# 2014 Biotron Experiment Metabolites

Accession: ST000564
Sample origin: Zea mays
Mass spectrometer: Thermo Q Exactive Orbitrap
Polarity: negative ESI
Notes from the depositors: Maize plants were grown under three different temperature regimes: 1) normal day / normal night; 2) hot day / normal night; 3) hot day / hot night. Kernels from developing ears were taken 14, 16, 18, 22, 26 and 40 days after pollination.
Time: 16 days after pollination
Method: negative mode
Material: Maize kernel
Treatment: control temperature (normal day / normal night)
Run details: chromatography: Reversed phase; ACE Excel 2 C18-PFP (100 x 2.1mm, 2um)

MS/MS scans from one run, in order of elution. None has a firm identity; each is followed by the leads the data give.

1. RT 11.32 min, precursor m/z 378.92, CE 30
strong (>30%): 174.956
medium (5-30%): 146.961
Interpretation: Reads as inorganic or metal-containing ion. (p = 0.80)

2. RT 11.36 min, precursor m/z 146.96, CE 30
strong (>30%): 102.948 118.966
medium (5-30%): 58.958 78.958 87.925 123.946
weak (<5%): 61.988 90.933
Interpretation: Reads as inorganic or metal-containing ion. (p = 0.80) The spectrum may be mixed.

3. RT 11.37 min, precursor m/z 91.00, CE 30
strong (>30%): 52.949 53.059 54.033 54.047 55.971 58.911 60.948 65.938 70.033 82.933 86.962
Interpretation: Reads as inorganic or metal-containing ion. (p = 0.65)

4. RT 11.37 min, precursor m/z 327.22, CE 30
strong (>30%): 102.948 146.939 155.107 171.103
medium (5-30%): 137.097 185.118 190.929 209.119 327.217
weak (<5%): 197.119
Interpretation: Low-mass fragments fit 137.097 C9H13O-.

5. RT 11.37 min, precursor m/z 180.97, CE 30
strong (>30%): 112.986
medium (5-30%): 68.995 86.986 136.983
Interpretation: Reads as inorganic or metal-containing ion. (p = 0.80)

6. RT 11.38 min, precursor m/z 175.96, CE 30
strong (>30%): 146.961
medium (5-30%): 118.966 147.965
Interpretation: Reads as inorganic or metal-containing ion. (p = 0.80)

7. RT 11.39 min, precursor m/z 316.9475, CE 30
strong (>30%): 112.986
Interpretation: Probably not a sample metabolite as such: salt cluster ion, C5H5O10Na4-. (p = 0.91)

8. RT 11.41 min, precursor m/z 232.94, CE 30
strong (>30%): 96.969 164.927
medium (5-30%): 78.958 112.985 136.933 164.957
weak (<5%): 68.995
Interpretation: Reads as inorganic or metal-containing ion. (p = 0.80)

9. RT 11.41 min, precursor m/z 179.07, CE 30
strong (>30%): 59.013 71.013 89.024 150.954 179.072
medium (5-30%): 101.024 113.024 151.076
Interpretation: Low-mass fragments fit 113.024 C5H5O3-, 101.024 C4H5O3-, 89.024 C3H5O3-, 71.013 C3H3O2-. Possible markers: 89.024 (lactate). The spectrum may be mixed.

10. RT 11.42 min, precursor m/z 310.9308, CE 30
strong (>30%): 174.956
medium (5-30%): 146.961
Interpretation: Reads as inorganic or metal-containing ion. This scan alone may not settle the call. (p = 0.78)

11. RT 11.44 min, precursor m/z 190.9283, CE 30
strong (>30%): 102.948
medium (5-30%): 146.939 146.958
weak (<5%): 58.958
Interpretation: Reads as inorganic or metal-containing ion. (p = 0.80)

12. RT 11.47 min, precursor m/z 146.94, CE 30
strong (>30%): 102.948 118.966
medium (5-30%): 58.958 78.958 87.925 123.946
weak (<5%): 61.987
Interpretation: Reads as inorganic or metal-containing ion. (p = 0.80)

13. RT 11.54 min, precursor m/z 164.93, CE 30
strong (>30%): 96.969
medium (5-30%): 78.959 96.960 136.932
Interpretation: Reads as inorganic or metal-containing ion. (p = 0.80)

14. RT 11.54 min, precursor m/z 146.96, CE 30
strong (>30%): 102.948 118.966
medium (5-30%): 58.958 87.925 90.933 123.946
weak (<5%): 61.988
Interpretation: Reads as inorganic or metal-containing ion. (p = 0.80) The spectrum may be mixed.

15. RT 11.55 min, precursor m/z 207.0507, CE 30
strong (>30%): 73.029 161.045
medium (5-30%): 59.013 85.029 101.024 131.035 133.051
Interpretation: Low-mass fragments fit 161.045 C6H9O5-, 133.051 C5H9O4-, 131.035 C5H7O4-, 101.024 C4H5O3-, 85.029 C4H5O2-. Possible markers: 161.045 (hexose fragment).

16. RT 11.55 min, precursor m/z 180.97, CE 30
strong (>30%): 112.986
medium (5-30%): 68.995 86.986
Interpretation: Reads as inorganic or metal-containing ion. (p = 0.80)

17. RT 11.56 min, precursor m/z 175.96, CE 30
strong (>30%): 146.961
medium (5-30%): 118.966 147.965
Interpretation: Reads as inorganic or metal-containing ion. (p = 0.80)

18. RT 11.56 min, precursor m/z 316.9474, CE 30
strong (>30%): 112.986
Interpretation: Probably not a sample metabolite as such: salt cluster ion, C5H5O10Na4-. (p = 0.91)

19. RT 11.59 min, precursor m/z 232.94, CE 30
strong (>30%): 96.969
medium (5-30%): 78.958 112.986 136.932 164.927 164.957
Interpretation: Reads as inorganic or metal-containing ion. (p = 0.80)

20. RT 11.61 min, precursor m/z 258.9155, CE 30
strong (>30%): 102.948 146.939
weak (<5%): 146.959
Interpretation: Reads as inorganic or metal-containing ion. (p = 0.80)

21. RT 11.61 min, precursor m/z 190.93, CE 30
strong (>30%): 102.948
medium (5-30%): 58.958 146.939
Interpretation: Reads as inorganic or metal-containing ion. (p = 0.80)

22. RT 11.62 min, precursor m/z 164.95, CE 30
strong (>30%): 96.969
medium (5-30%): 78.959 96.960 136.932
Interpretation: Reads as inorganic or metal-containing ion. (p = 0.80) The spectrum may be mixed.

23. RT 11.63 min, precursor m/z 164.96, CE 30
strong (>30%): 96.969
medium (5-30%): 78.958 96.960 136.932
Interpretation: Reads as inorganic or metal-containing ion. (p = 0.80)

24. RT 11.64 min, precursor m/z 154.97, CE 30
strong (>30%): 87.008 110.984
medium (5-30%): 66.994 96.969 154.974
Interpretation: Reads as inorganic or metal-containing ion. (p = 0.80)

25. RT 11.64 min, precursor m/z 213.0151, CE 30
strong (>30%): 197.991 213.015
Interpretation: Unassigned.
